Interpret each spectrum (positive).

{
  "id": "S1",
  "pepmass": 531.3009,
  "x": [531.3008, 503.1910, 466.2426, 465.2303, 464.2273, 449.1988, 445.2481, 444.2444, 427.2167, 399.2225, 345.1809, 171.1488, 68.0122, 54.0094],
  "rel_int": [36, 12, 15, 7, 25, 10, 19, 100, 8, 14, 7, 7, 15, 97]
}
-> Tentative composition C23H47O13+. Another ion of the same compound would help confirm this.

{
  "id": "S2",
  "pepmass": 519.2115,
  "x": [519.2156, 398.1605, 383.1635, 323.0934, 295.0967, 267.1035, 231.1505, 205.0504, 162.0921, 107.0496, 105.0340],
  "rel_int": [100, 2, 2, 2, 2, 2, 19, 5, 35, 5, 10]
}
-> Small ions: 107.0496 C7H7O+. Ranked ion formulas (unconfirmed): C27H32N2NaO7+ 0.08. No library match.

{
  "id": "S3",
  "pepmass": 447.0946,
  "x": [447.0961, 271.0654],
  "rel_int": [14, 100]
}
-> Likely formula C21H18O11 ([M+H]+, ion C21H19O11+).

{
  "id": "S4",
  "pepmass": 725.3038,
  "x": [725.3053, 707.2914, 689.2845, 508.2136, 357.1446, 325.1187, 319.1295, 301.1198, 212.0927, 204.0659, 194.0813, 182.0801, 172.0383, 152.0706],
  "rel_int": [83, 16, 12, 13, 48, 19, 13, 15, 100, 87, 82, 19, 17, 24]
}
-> Mass differences fit H2O to 707.2914, 2 H2O to 689.2845. Ranked ion formulas (unconfirmed): C36H45N4O12+ 0.13. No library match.

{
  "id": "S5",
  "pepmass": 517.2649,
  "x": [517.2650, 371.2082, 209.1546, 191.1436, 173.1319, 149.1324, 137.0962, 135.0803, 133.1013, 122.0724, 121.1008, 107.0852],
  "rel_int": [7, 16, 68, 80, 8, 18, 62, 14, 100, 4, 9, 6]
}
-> Tentatively Gusanlungionoside A, CC1=CC(=O)CC(C)(C)C1C=CC(C)OC1OC(CO)C(O)C(O)C1OC1OC(C)C(O)C(O)C1O or a related isomer (C25H40O11, [M+H]+). Class: Fatty Acyls. Estimated probability 0.51.
Peaks: 107.0852 = C8H11+; 121.1008 = C9H13+; 133.1013 = C10H13+; 135.0803 = C9H11O+; 137.0962 = C9H13O+; 149.1324 = C11H17+; 173.1319 = C13H17+; 191.1436 = C13H19O+; 209.1546 = C13H21O2+; 371.2082 = C19H31O7+; 517.2650 = precursor
Possible structures for C25H40O11 [M+H]+ (probability): Gusanlungionoside A, CC1=CC(=O)CC(C)(C)C1C=CC(C)OC1OC(CO)C(O)C(O)C1OC1OC(C)C(O)C(O)C1O (0.06); Eriojaposide B, CC1=CC(=O)CC(C)(C)C1C=CC(C)OC1OC(COC2OC(C)C(O)C(O)C2O)C(O)C(O)C1O (0.04); none of these (0.90)

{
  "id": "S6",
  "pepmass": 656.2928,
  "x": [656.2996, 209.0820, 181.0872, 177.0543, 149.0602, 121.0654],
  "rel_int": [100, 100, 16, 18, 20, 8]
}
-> Ranked ion formulas (unconfirmed): C31H46NO14+ 0.74. Assuming C31H46NO14+: peaks explained: 209.0820 C11H13O4+, 181.0872 C10H13O3+, 177.0543 C10H9O3+, 149.0602 C9H9O2+, 121.0654 C8H9O+. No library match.

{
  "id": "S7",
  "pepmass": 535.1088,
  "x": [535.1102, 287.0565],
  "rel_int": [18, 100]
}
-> The ion is C24H23O14+. Class: Flavonoids. Estimated probability 1.00.
Peaks: 287.0565 = C15H11O6+; 535.1102 = precursor

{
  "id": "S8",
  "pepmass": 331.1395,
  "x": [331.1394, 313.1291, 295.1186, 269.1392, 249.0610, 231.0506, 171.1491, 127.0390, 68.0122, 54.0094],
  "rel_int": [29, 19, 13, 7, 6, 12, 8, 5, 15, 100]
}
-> Tentative composition C15H23O8+. This scan alone may not settle the call. Estimated probability 0.83.
Peaks: 127.0390 = C6H7O3+; 231.0506 = C9H11O7+; 249.0610 = C9H13O8+ loss of C6H10; 269.1392 = C14H21O5+ loss of CH2O3; 295.1186 = C15H19O6+ loss of 2 H2O; 313.1291 = C15H21O7+ loss of H2O; 331.1394 = precursor

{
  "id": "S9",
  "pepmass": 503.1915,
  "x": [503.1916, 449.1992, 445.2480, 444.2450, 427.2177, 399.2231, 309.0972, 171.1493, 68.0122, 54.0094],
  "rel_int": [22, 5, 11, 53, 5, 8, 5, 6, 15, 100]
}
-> Likely formula C26H32O11 ([M+H-H2O]+, ion C26H31O10+). This scan alone may not settle the call. Estimated probability 0.83.
Peaks: 309.0972 = C15H17O7+; 503.1916 = precursor
Possible structures for C26H32O11 [M+H-H2O]+ (probability): Dehydrodiconiferyl alcohol 4-O-beta-D-glucopyranoside, COc1cc(C2Oc3c(OC)cc(C=CCO)cc3C2CO)ccc1OC1OC(CO)C(O)C(O)C1O (0.30); COc1cc(C2Oc3c(OC)cc(C=CCO)cc3C2COC2OC(CO)C(O)C(O)C2O)ccc1O (0.05); COc1cc(C2Oc3c(OC)cc(C=CCOC4OC(CO)C(O)C(O)C4O)cc3C2CO)ccc1O (0.04); COc1cc(C2Oc3c(ccc(C=CCO)c3OC)C2COC2OC(CO)C(O)C(O)C2O)ccc1O (0.04); none of these (0.57)

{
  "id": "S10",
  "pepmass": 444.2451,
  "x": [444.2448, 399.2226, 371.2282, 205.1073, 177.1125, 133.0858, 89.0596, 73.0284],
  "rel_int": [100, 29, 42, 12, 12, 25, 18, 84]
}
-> Likely formula C18H34O11 ([M+NH4]+, ion C18H38NO11+). Class: Carboxylic acids and derivatives. Estimated probability 0.78.
Peaks: 73.0284 = C3H5O2+; 89.0596 = C4H9O2+; 133.0858 = C6H13O3+; 177.1125 = C8H17O4+; 205.1073 = C9H17O5+; 371.2282 = C16H35O9+ loss of C2H3NO2; 399.2226 = C17H35O10+ loss of CH3NO; 444.2448 = precursor
Possible structures for C18H34O11 [M+NH4]+ (probability): O=C(O)CCOCCOCCOCCOCCOCCOCCOCCC(=O)O (0.15); O=COCCOCCOCCOCCOCCOCCOCCOCCOC=O (in silico) (0.14); none of these (0.71)

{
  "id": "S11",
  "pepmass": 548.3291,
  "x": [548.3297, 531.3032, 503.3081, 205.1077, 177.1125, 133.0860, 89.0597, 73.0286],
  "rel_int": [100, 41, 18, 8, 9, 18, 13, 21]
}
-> Likely formula C23H46O13 ([M+NH4]+, ion C23H50NO13+). Class: Carboxylic acids and derivatives. Estimated probability 0.84.
Peaks: 73.0286 = C3H5O2+; 89.0597 = C4H9O2+; 133.0860 = C6H13O3+; 177.1125 = C8H17O4+; 205.1077 = C9H17O5+; 503.3081 = C22H47O12+ loss of CH3NO; 531.3032 = C23H47O13+ loss of NH3; 548.3297 = precursor
Possible structures for C23H46O13 [M+NH4]+ (probability): O=COCCOCCOCCOCCOCCOCCOCCOCCOCCOCCOCCO (in silico) (0.20); none of these (0.80)

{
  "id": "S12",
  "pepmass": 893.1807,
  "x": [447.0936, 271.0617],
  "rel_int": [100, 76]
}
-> The ion is C42H37O22+. Estimated probability 0.99.
Peaks: 271.0617 = C15H11O5+; 447.0936 = C21H19O11+

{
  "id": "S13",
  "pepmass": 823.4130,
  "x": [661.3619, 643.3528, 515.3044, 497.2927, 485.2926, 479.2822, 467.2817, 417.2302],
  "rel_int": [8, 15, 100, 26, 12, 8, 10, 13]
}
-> Likely formula C42H62O16 ([M+H]+, ion C42H63O16+).

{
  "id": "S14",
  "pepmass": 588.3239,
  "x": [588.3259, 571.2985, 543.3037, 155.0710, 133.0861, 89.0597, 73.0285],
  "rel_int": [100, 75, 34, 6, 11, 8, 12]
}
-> Mass differences fit NH3 to 571.2985, CH3NO to 543.3037. Ranked ion formulas (unconfirmed): C25H50NO14+ 0.59. Top candidate: [M+NH4]+ of C25H46O14. Assuming C25H50NO14+: assigned ions: 571.2985 C25H47O14+, 543.3037 C24H47O13+, 155.0710 C8H11O3+, 133.0861 C6H13O3+, 89.0597 C4H9O2+, 73.0285 C3H5O2+. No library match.

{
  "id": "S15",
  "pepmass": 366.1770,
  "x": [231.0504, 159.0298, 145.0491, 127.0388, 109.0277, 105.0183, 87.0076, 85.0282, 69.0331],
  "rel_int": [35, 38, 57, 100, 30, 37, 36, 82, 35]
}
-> Tentatively CCC=CCCOC1OC(COC(=O)CC(=O)O)C(O)C(O)C1O or a related isomer (C15H24O9, [M+NH4]+). Estimated probability 0.51.
Peaks: 69.0331 = C4H5O+; 85.0282 = C4H5O2+; 87.0076 = C3H3O3+; 105.0183 = C3H5O4+; 109.0277 = C6H5O2+; 127.0388 = C6H7O3+; 145.0491 = C6H9O4+; 159.0298 = C6H7O5+
Possible structures for C15H24O9 [M+NH4]+ (probability): CCC=CCCOC1OC(COC(=O)CC(=O)O)C(O)C(O)C1O (0.43); none of these (0.57)
